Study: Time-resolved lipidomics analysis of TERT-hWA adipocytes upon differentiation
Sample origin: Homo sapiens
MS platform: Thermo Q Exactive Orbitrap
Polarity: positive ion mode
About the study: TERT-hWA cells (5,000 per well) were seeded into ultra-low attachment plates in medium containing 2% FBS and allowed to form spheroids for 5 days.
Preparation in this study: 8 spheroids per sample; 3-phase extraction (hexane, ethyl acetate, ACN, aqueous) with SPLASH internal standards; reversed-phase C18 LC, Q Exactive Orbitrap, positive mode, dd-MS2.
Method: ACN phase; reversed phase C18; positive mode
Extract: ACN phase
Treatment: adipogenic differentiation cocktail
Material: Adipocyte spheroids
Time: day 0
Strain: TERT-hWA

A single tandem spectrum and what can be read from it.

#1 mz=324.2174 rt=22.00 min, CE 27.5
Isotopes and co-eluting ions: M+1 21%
50.997;79
57.071;362 [C4H9+]
59.050;148 [C3H7O+]
62.983;105
65.937;999
83.086;121 [C6H11+]
89.060;593
97.005;135
97.008;279
101.060;181 [C5H9O2+]
101.097;266 [C6H13O+]
133.087;83
145.122;138 [C8H17O2+]
149.024;459 [C8H5O3+]
191.071;124
209.081;133 [C11H13O4+]
228.853;84
237.141;69
290.076;71
Annotation: Best ion formula, uncertain: C18H30NO4+.
